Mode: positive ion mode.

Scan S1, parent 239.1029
m/z = 121.0763, intensity = 38, assignment = C7H9N2+ (loss of C4H6O4); m/z = 135.0929, intensity = 42; m/z = 148.0746, intensity = 76, assignment = C9H10NO+ (loss of C2H5NO3); m/z = 149.1048, intensity = 40; m/z = 175.0857, intensity = 37, assignment = C10H11N2O+ (loss of CH2O2 + H2O); m/z = 178.0878, intensity = 36
m/z = 192.0654, intensity = 100, assignment = C10H10NO3+ (loss of CH5NO); m/z = 194.0829, intensity = 81; m/z = 195.1136, intensity = 37, assignment = C10H15N2O2+ (loss of CO2); m/z = 237.1248, intensity = 42
-> Likely formula C11H14N2O4 ([M+H]+, ion C11H15N2O4+). (p = 0.77). Retention time: 1.6 min.

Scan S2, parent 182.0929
m/z = 94.0657, intensity = 100, assignment = C6H8N+ (loss of C2H4N2O2); m/z = 95.0658, intensity = 10; m/z = 97.0755, intensity = 20, assignment = C5H9N2+ (loss of C3H3NO2); m/z = 97.9695, intensity = 11; m/z = 107.0621, intensity = 12; m/z = 119.0604, intensity = 11, assignment = C7H7N2+ (loss of CH5NO2)
m/z = 123.0929, intensity = 25; m/z = 135.0911, intensity = 19; m/z = 136.0869, intensity = 67, assignment = C7H10N3+ (loss of CH2O2); m/z = 182.0925, intensity = 27, assignment = C8H12N3O2+ precursor
-> Likely formula C8H11N3O2 ([M+H]+, ion C8H12N3O2+). (p = 0.82). Retention time: 1.6 min.

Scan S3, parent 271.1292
m/z = 133.0750, intensity = 76, assignment = C8H9N2+ (loss of C4H10O5); m/z = 147.0920, intensity = 56; m/z = 162.0783, intensity = 49, assignment = C9H10N2O+•; m/z = 163.0869, intensity = 56, assignment = C9H11N2O+ (loss of C3H8O4); m/z = 175.1232, intensity = 74, assignment = C11H15N2+ (loss of CH4O5); m/z = 189.1027, intensity = 56, assignment = C11H13N2O+ (loss of CH6O4)
m/z = 189.1396, intensity = 46; m/z = 193.0959, intensity = 46, assignment = C10H13N2O2+ (loss of C2H6O3); m/z = 217.1348, intensity = 91; m/z = 253.1547, intensity = 100
-> Likely formula C12H18N2O5 ([M+H]+, ion C12H19N2O5+). (p = 0.78). Retention time: 2.0 min.
Candidates for C12H18N2O5 [M+H]+, with the chance of each: OCC(O)C=Cc1cnc(CC(O)C(O)CO)cn1 0.18; not listed 0.82

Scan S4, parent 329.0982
m/z = 180.0647, intensity = 21, assignment = C9H10NO3+ (loss of C4H7NO5); m/z = 196.0604, intensity = 17, assignment = C9H10NO4+ (loss of C4H7NO4); m/z = 208.0597, intensity = 26, assignment = C10H10NO4+ (loss of C3H7NO4); m/z = 224.0550, intensity = 100, assignment = C10H10NO5+ (loss of C3H7NO3); m/z = 226.0707, intensity = 18, assignment = C10H12NO5+ (loss of C3H5NO3); m/z = 251.0667, intensity = 19, assignment = C11H11N2O5+ (loss of C2H6O3)
m/z = 252.0504, intensity = 75, assignment = C11H10NO6+ (loss of C2H7NO2); m/z = 266.0657, intensity = 29, assignment = C12H12NO6+ (loss of CH5NO2); m/z = 276.0503, intensity = 35, assignment = C13H10NO6+ (loss of 2 H2O + NH3); m/z = 294.0610, intensity = 20, assignment = C13H12NO7+ (loss of H2O + NH3)
-> Likely formula C13H16N2O8 ([M+H]+, ion C13H17N2O8+). (p = 0.87). Retention time: 1.1 min.

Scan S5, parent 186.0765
m/z = 94.0650, intensity = 18, assignment = C6H8N+ (loss of C2H4O4); m/z = 96.0799, intensity = 9, assignment = C6H10N+ (loss of C2H2O4); m/z = 107.0605, intensity = 26; m/z = 112.0751, intensity = 100, assignment = C6H10NO+ (loss of C2H2O3); m/z = 113.0785, intensity = 9; m/z = 119.0611, intensity = 16
m/z = 121.0760, intensity = 17; m/z = 140.0703, intensity = 34, assignment = C7H10NO2+ (loss of CH2O2); m/z = 149.0728, intensity = 12; m/z = 168.1143, intensity = 12
-> Likely formula C8H11NO4 ([M+H]+, ion C8H12NO4+). (p = 0.80). Retention time: 0.9 min.

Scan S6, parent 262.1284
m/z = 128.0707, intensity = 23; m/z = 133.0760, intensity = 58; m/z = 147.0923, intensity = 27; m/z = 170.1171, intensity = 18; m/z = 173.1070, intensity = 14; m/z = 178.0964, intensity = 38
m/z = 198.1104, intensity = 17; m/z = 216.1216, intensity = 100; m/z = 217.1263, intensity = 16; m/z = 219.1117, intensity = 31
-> Ion formula C11H20NO6+; adduct and structure open. A better scan would help confirm this. Retention time: 0.7 min.

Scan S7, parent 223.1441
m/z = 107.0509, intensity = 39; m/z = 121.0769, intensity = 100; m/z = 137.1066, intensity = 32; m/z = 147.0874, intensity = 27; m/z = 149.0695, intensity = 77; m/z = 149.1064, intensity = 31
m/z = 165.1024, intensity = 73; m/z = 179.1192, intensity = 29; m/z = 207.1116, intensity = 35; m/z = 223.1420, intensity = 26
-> Best ion formula, uncertain: C12H19N2O2+. Retention time: 1.4 min.

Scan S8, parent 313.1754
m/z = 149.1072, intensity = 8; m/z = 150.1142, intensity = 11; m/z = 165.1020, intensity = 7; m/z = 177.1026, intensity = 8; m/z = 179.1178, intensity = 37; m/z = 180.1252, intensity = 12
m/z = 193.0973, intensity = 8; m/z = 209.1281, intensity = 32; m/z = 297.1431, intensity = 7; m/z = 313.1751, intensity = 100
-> Formula candidates: C15H25N2O5+ (93% of fragment height). Retention time: 1.4 min.

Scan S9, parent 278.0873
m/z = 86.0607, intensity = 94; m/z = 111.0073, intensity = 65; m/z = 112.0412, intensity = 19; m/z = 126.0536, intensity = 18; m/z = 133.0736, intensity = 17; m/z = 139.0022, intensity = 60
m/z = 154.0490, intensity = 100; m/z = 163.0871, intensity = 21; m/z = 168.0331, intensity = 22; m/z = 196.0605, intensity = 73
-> By mass alone: 111.0073 C5H3O3+, 86.0607 C4H8NO+. Retention time: 1.2 min.

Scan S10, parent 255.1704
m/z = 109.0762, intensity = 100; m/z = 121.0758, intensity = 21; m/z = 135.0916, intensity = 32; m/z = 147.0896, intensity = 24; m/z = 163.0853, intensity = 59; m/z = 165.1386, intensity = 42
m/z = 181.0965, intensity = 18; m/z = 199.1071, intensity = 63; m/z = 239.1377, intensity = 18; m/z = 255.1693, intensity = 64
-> Neutral losses: C4H8 to 199.1071. Formula candidates: C13H23N2O3+ (71% of fragment height). The first would be C13H22N2O3 as [M+H]+. Assuming C13H23N2O3+: peaks explained: 239.1377 C12H19N2O3+, 199.1071 C9H15N2O3+, 181.0965 C9H13N2O2+, 165.1386 C10H17N2+, 121.0758 C7H9N2+, 109.0762 C6H9N2+. Retention time: 1.0 min.

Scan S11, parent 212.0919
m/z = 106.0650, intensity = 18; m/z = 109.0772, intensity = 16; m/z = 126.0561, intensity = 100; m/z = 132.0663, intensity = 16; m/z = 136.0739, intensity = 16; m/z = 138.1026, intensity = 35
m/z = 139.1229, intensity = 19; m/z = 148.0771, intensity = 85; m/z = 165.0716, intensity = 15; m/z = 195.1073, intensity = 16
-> Likely formula C10H13NO4 ([M+H]+, ion C10H14NO4+). Retention time: 1.9 min.

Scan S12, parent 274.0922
m/z = 84.0443, intensity = 24, assignment = C4H6NO+ (loss of C7H10O6); m/z = 97.0292, intensity = 82, assignment = C5H5O2+ (loss of C6H11NO5); m/z = 130.0485, intensity = 100, assignment = C5H8NO3+ (loss of C6H8O4); m/z = 136.0773, intensity = 27; m/z = 145.0742, intensity = 59; m/z = 146.0827, intensity = 23
m/z = 147.0890, intensity = 28; m/z = 164.0695, intensity = 41, assignment = C9H10NO2+ (loss of C2H6O5); m/z = 192.0640, intensity = 90, assignment = C10H10NO3+ (loss of CH6O4); m/z = 238.0728, intensity = 29
-> Best ion formula, uncertain: C11H16NO7+. (p = 0.75). Retention time: 1.6 min.

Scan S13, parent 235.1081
m/z = 133.0744, intensity = 20; m/z = 146.0848, intensity = 22, assignment = C9H10N2+•; m/z = 147.0891, intensity = 21; m/z = 149.0719, intensity = 15, assignment = C8H9N2O+ (loss of C4H6O2); m/z = 161.0720, intensity = 25, assignment = C9H9N2O+ (loss of C3H6O2); m/z = 162.0785, intensity = 15, assignment = C9H10N2O+•
m/z = 163.0865, intensity = 26, assignment = C9H11N2O+ (loss of C3H4O2); m/z = 175.0863, intensity = 29, assignment = C10H11N2O+ (loss of C2H4O2); m/z = 217.0953, intensity = 18; m/z = 235.1080, intensity = 100, assignment = C12H15N2O3+ precursor
-> Likely formula C12H14N2O3 ([M+H]+, ion C12H15N2O3+). (p = 0.83). Retention time: 1.3 min.

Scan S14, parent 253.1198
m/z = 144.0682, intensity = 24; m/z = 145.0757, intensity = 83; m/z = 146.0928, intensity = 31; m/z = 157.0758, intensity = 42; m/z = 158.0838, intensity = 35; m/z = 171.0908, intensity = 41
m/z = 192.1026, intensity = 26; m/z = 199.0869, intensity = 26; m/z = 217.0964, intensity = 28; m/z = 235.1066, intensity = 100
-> Likely calcium adduct ion: CaC6H21N4O4+. (p = 0.55). Retention time: 1.0 min.

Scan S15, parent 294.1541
m/z = 98.0961, intensity = 21, assignment = C6H12N+ (loss of C6H12O7); m/z = 112.0388, intensity = 16, assignment = C5H6NO2+ (loss of C7H18O5); m/z = 146.0830, intensity = 16; m/z = 161.0681, intensity = 20; m/z = 167.0800, intensity = 19; m/z = 212.1268, intensity = 34, assignment = C11H18NO3+ (loss of CH6O4)
m/z = 230.1376, intensity = 100, assignment = C11H20NO4+ (loss of CH2O2 + H2O); m/z = 248.1483, intensity = 25, assignment = C11H22NO5+ (loss of CH2O2); m/z = 258.1318, intensity = 28, assignment = C12H20NO5+ (loss of 2 H2O); m/z = 276.1416, intensity = 15
-> Best ion formula, uncertain: C12H24NO7+. (p = 0.62). Retention time: 0.8 min.

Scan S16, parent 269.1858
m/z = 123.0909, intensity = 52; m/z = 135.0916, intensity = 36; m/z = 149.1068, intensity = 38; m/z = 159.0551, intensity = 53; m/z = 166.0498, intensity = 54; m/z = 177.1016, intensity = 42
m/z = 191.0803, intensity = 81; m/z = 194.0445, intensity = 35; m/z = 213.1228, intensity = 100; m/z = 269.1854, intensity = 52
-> Neutral losses: C4H8 to 213.1228. By mass alone: 149.1068 C9H13N2+. Retention time: 1.5 min.

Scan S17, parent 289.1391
m/z = 133.0750, intensity = 50, assignment = C8H9N2+ (loss of C4H12O6); m/z = 137.0701, intensity = 62, assignment = C7H9N2O+ (loss of C5H12O5); m/z = 149.0701, intensity = 46, assignment = C8H9N2O+ (loss of C4H12O5); m/z = 163.0852, intensity = 57; m/z = 175.0833, intensity = 41; m/z = 193.0967, intensity = 100, assignment = C10H13N2O2+ (loss of C2H8O4)
m/z = 205.0964, intensity = 52, assignment = C11H13N2O2+ (loss of CH8O4); m/z = 211.1077, intensity = 83, assignment = C10H15N2O3+ (loss of C2H6O3); m/z = 235.1063, intensity = 49, assignment = C12H15N2O3+ (loss of 3 H2O); m/z = 271.1288, intensity = 46, assignment = C12H19N2O5+ (loss of H2O)
-> Tentatively 1-[5-(3,4-dihydroxybutyl)pyrazin-2-yl]butane-1,2,3,4-tetrol, OCC(O)CCc1cnc(C(O)C(O)C(O)CO)cn1 or a related isomer (C12H20N2O6, [M+H]+). Likely class: Diazines. (p = 0.50). Retention time: 0.8 min.

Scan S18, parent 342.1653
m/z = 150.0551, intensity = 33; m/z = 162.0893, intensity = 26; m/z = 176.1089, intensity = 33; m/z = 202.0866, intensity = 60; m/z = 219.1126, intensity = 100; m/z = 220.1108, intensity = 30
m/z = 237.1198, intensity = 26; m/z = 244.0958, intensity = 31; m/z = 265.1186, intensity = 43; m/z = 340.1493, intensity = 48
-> Formula candidates: C15H24N3O6+ (77% of fragment height). Retention time: 1.5 min.

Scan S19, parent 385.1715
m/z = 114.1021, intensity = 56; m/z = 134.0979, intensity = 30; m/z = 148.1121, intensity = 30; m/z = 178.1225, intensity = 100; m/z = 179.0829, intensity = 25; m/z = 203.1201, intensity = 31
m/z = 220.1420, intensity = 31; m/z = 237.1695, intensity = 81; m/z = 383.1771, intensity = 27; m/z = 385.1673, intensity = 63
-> By mass alone: 148.1121 C10H14N+. Retention time: 1.6 min.

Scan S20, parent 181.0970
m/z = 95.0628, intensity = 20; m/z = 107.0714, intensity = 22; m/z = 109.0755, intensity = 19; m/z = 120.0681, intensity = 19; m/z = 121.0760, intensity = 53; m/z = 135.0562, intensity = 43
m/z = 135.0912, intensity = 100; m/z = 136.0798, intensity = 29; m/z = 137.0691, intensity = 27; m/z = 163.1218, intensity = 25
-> Ion formula C9H13N2O2+; adduct and structure open. Retention time: 1.7 min.

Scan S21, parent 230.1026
m/z = 97.0294, intensity = 53, assignment = C5H5O2+ (loss of C5H11NO3); m/z = 98.0611, intensity = 69, assignment = C5H8NO+ (loss of C5H8O4); m/z = 109.0284, intensity = 43, assignment = C6H5O2+ (loss of C4H11NO3); m/z = 110.0597, intensity = 32, assignment = C6H8NO+ (loss of C4H8O4); m/z = 138.0553, intensity = 27, assignment = C7H8NO2+ (loss of C3H8O3); m/z = 152.1299, intensity = 22
m/z = 176.0706, intensity = 20, assignment = C10H10NO2+ (loss of 3 H2O); m/z = 181.1327, intensity = 31; m/z = 194.0807, intensity = 100, assignment = C10H12NO3+ (loss of 2 H2O); m/z = 212.0924, intensity = 21, assignment = C10H14NO4+ (loss of H2O)
-> Best ion formula, uncertain: C10H16NO5+. (p = 0.88). Retention time: 0.7 min.
Candidates for C10H17NO6 [M+H-H2O]+, with the chance of each: 1-[(2,3,4,5-tetrahydroxyoxan-2-yl)methyl]pyrrolidin-2-one, O=C1CCCN1CC1(O)OCC(O)C(O)C1O 0.10; not listed 0.90

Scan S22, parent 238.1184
m/z = 109.0762, intensity = 14, assignment = C6H9N2+ (loss of C5H7NO3); m/z = 119.0600, intensity = 10, assignment = C7H7N2+ (loss of C4H9NO3); m/z = 133.0771, intensity = 16, assignment = C8H9N2+ (loss of C3H7NO3); m/z = 135.0910, intensity = 10; m/z = 147.0909, intensity = 62; m/z = 175.0865, intensity = 100, assignment = C10H11N2O+ (loss of CH5NO2)
m/z = 176.0874, intensity = 13; m/z = 193.0966, intensity = 28, assignment = C10H13N2O2+ (loss of CH3NO); m/z = 221.0922, intensity = 86, assignment = C11H13N2O3+ (loss of NH3); m/z = 238.1165, intensity = 15, assignment = C11H16N3O3+ precursor
-> Likely formula C11H15N3O3 ([M+H]+, ion C11H16N3O3+). A better scan would help confirm this. (p = 0.75). Retention time: 1.0 min.

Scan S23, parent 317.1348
m/z = 148.0766, intensity = 17, assignment = C9H10NO+ (loss of C4H11NO6); m/z = 166.0859, intensity = 15, assignment = C9H12NO2+ (loss of C4H9NO5); m/z = 176.0715, intensity = 16, assignment = C10H10NO2+ (loss of C3H11NO5); m/z = 178.0862, intensity = 42, assignment = C10H12NO2+ (loss of C3H9NO5); m/z = 194.0812, intensity = 100, assignment = C10H12NO3+ (loss of C3H9NO4); m/z = 204.0653, intensity = 15, assignment = C11H10NO3+ (loss of C2H11NO4)
m/z = 221.0920, intensity = 19, assignment = C11H13N2O3+ (loss of C2H8O4); m/z = 222.0761, intensity = 55, assignment = C11H12NO4+ (loss of C2H9NO3); m/z = 246.0757, intensity = 26, assignment = C13H12NO4+ (loss of H9NO3); m/z = 264.0860, intensity = 27, assignment = C13H14NO5+ (loss of 2 H2O + NH3)
-> Best ion formula, uncertain: C13H21N2O7+. (p = 0.61). Retention time: 1.6 min.

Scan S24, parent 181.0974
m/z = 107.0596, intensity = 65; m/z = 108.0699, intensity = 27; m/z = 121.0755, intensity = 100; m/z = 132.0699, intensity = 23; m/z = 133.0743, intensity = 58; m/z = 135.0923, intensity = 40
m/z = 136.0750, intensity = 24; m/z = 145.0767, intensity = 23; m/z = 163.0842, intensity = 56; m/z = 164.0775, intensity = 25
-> Ion formula C9H13N2O2+; adduct and structure open. Retention time: 1.8 min.

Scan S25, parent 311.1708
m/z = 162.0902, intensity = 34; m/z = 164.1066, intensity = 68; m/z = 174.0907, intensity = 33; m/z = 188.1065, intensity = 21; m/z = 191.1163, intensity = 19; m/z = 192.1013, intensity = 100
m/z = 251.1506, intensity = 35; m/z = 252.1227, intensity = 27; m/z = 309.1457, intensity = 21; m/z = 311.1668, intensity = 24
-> Neutral losses: C2H4O2 to 251.1506. Formula candidates: C14H23N4O4+ (83% of fragment height). Retention time: 1.6 min.

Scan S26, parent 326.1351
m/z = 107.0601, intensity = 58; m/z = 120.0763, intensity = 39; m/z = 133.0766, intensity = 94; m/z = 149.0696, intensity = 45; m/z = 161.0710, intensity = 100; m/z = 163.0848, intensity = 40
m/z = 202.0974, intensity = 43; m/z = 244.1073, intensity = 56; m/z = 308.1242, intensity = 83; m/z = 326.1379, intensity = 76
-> Neutral losses: H2O to 308.1242. Formula candidates: C14H20N3O6+ (95% of fragment height). The first would be C14H19N3O6 as [M+H]+. Assuming C14H20N3O6+: peaks explained: 308.1242 C14H18N3O5+, 244.1073 C13H14N3O2+, 202.0974 C11H12N3O+, 161.0710 C9H9N2O+, 149.0696 C8H9N2O+, 133.0766 C8H9N2+, 120.0763 C3H10N3O2+, 107.0601 C6H7N2+. Retention time: 2.0 min.

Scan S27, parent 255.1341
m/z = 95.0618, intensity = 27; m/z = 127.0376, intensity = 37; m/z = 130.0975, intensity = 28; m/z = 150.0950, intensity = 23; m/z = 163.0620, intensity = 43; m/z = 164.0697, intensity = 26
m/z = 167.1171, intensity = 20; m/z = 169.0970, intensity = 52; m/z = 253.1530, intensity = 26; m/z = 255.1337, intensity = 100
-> Best ion formula, uncertain: C12H19N2O4+. A better scan would help confirm this. Retention time: 1.7 min.

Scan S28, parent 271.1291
m/z = 133.0741, intensity = 33; m/z = 137.0697, intensity = 28, assignment = C7H9N2O+ (loss of C5H10O4); m/z = 147.0901, intensity = 56; m/z = 151.0868, intensity = 30, assignment = C8H11N2O+ (loss of C4H8O4); m/z = 163.0858, intensity = 57, assignment = C9H11N2O+ (loss of C3H8O4); m/z = 175.0874, intensity = 32, assignment = C10H11N2O+ (loss of C2H8O4)
m/z = 181.0940, intensity = 40; m/z = 193.0980, intensity = 100, assignment = C10H13N2O2+ (loss of C2H6O3); m/z = 235.1058, intensity = 28, assignment = C12H15N2O3+ (loss of 2 H2O); m/z = 271.1295, intensity = 60, assignment = C12H19N2O5+ precursor
-> Likely formula C12H18N2O5 ([M+H]+, ion C12H19N2O5+). (p = 0.80). Retention time: 1.7 min.

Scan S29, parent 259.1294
m/z = 133.0760, intensity = 86, assignment = C8H9N2+ (loss of C3H10O5); m/z = 137.1072, intensity = 63, assignment = C8H13N2+ (loss of C3H6O5); m/z = 147.0905, intensity = 62; m/z = 163.0866, intensity = 57, assignment = C9H11N2O+ (loss of C2H8O4); m/z = 177.1017, intensity = 49, assignment = C10H13N2O+ (loss of CH6O4); m/z = 193.0966, intensity = 53, assignment = C10H13N2O2+ (loss of CH6O3)
m/z = 205.0964, intensity = 59, assignment = C11H13N2O2+ (loss of 3 H2O); m/z = 221.1286, intensity = 100; m/z = 239.1397, intensity = 65; m/z = 257.1498, intensity = 87
-> Best ion formula, uncertain: C11H19N2O5+. (p = 0.52). Retention time: 1.2 min.

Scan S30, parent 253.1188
m/z = 133.0759, intensity = 32, assignment = C8H9N2+ (loss of C4H8O4); m/z = 136.0984, intensity = 84, assignment = C8H12N2+•; m/z = 137.1056, intensity = 64; m/z = 145.0756, intensity = 48, assignment = C9H9N2+ (loss of C3H8O4); m/z = 147.0903, intensity = 29; m/z = 165.1013, intensity = 36, assignment = C9H13N2O+ (loss of C3H4O3)
m/z = 165.1379, intensity = 100, assignment = C10H17N2+ (loss of C2O4); m/z = 175.0879, intensity = 33; m/z = 237.1198, intensity = 30; m/z = 239.1387, intensity = 78
-> Best ion formula, uncertain: C12H17N2O4+. (p = 0.52). Retention time: 0.9 min.

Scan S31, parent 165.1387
m/z = 80.0502, intensity = 12, assignment = C5H6N+ (loss of C5H11N); m/z = 118.0625, intensity = 10; m/z = 119.0602, intensity = 11; m/z = 121.0750, intensity = 36, assignment = C7H9N2+ (loss of C3H8); m/z = 122.0836, intensity = 90, assignment = C7H10N2+•; m/z = 135.0918, intensity = 14
m/z = 137.1065, intensity = 100, assignment = C8H13N2+ (loss of C2H4); m/z = 145.0756, intensity = 11; m/z = 150.0844, intensity = 12; m/z = 165.1400, intensity = 19, assignment = C10H17N2+ precursor
-> Likely formula C10H16N2 ([M+H]+, ion C10H17N2+). (p = 0.89). Retention time: 1.5 min.

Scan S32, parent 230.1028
m/z = 81.0342, intensity = 45, assignment = C5H5O+ (loss of C5H11NO4); m/z = 96.0458, intensity = 56; m/z = 97.0283, intensity = 100, assignment = C5H5O2+ (loss of C5H11NO3); m/z = 98.0601, intensity = 66, assignment = C5H8NO+ (loss of C5H8O4); m/z = 110.0601, intensity = 48, assignment = C6H8NO+ (loss of C4H8O4); m/z = 140.0709, intensity = 67, assignment = C7H10NO2+ (loss of C3H6O3)
m/z = 152.0689, intensity = 36; m/z = 170.1172, intensity = 38; m/z = 194.0800, intensity = 37, assignment = C10H12NO3+ (loss of 2 H2O); m/z = 230.1027, intensity = 47, assignment = C10H16NO5+ precursor
-> Ion formula C10H16NO5+; adduct and structure open. A better scan would help confirm this. (p = 0.91). Retention time: 1.2 min.

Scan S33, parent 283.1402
m/z = 111.0550, intensity = 44, assignment = C5H7N2O+ (loss of C7H12N2O3); m/z = 121.0761, intensity = 36, assignment = C7H9N2+ (loss of C5H10N2O4); m/z = 132.0809, intensity = 49, assignment = C9H10N+ (loss of C3H9N3O4); m/z = 134.0958, intensity = 52, assignment = C9H12N+ (loss of C3H7N3O4); m/z = 135.0928, intensity = 33; m/z = 147.0923, intensity = 57
m/z = 151.1211, intensity = 37; m/z = 195.1489, intensity = 100, assignment = C11H19N2O+ (loss of CN2O3); m/z = 199.1111, intensity = 33; m/z = 281.1485, intensity = 49
-> Likely formula C12H18N4O4 ([M+H]+, ion C12H19N4O4+). Likely class: Carboxylic acids and derivatives. A better scan would help confirm this. (p = 0.87). Retention time: 1.6 min.

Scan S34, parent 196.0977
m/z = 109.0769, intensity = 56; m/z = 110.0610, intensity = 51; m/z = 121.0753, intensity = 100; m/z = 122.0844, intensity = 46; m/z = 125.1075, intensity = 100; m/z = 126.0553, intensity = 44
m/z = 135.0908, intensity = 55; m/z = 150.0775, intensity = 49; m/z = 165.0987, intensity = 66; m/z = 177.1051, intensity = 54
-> Best ion formula, uncertain: C10H14NO3+. Much of the strong signal is not assigned to this ion. Retention time: 1.1 min.

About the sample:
Organism or sample type: Solanum tuberosum
Instrument: maXis Impact
This injection: strain: Russet Burbank; material: potato tuber; method: C18 reversed-phase, positive polarity, maXis Impact; treatment: Chips; flesh color: White
Data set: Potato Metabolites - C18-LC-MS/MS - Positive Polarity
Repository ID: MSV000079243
